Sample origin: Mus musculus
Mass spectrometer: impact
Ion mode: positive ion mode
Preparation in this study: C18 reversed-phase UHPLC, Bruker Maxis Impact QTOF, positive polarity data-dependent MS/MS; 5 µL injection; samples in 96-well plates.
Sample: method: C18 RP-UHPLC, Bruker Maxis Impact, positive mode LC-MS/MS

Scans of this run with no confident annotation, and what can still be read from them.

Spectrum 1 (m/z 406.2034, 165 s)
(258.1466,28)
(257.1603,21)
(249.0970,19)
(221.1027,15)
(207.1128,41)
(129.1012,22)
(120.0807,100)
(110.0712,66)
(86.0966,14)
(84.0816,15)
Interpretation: Small ions: 120.0807 C8H10N+, 86.0966 C5H12N+. Commonly read as 120.0807 (phenylalanine immonium), though other structures fit.

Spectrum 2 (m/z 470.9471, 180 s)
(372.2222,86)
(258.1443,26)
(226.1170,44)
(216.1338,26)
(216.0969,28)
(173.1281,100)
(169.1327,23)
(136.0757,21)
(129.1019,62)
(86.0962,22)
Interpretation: Small ions: 136.0757 C8H10NO+, 86.0962 C5H12N+. Commonly read as 136.0757 (tyrosine immonium), 86.0962 (leucine or isoleucine immonium), though other structures fit.

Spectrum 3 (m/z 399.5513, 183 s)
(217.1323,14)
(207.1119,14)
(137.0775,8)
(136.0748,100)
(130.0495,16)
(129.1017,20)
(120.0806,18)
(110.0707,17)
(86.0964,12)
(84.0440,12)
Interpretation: Small ions: 130.0495 C5H8NO3+, 120.0806 C8H10N+, 86.0964 C5H12N+, 84.0440 C4H6NO+. Commonly read as 120.0806 (phenylalanine immonium), though other structures fit.

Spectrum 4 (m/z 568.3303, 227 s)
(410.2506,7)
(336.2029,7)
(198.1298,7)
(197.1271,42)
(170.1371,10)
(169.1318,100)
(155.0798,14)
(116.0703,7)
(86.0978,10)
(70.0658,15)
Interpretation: Small ions: 116.0703 C5H10NO2+, 70.0658 C4H8N+.

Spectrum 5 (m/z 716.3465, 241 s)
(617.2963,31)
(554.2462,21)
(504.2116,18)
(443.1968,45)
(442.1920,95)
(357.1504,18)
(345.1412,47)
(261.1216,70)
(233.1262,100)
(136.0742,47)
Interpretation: Tentative formulas, best first: C41H54N3O4S2+ (100% of fragment height).

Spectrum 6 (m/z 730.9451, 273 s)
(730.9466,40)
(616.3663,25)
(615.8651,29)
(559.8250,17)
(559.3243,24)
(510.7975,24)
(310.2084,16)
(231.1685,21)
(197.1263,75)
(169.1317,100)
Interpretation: Unknown.

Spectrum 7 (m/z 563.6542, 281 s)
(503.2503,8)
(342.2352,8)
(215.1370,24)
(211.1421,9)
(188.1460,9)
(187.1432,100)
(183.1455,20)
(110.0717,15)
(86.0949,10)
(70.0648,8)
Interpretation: Small ions: 86.0949 C5H12N+, 70.0648 C4H8N+.

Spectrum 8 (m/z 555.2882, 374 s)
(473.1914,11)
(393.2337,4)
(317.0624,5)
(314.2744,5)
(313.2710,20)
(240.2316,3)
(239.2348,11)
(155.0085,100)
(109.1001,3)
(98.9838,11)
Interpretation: Probably LPI 16:0, C25H49O12P, as [M+H-H2O]+. Estimated probability 0.74.
Peak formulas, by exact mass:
  m/z 317.0624 C9H18O10P+
  m/z 313.2710 C19H37O3+
  m/z 239.2348 C16H31O+
  m/z 155.0085 C3H8O5P+
  m/z 98.9838 H4O4P+

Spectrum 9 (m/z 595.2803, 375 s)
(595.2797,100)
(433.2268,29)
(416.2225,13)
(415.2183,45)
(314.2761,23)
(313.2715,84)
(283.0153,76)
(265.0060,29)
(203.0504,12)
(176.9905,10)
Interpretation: Probably LPI 16:0, C25H49O12P, as [M+Na]+. Estimated probability 0.83.
Peak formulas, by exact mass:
  m/z 595.2797 precursor
  m/z 415.2183 C19H37NaO6P+
  m/z 313.2715 C19H37O3+
  m/z 265.0060 C6H11NaO8P+
  m/z 203.0504 C6H12NaO6+
  m/z 176.9905 C3H7NaO5P+

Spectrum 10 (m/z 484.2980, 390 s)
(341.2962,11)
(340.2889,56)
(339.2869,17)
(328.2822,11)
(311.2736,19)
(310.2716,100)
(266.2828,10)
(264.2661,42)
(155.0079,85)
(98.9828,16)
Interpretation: Ion formula probably C22H47NO8P+. This ion alone may not settle the call. Estimated probability 0.79.
Peak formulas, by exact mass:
  m/z 339.2869 C21H39O3+
  m/z 328.2822 C19H38NO3+
  m/z 310.2716 C19H36NO2+
  m/z 266.2828 C18H36N+
  m/z 264.2661 C18H34N+
  m/z 98.9828 H4O4P+
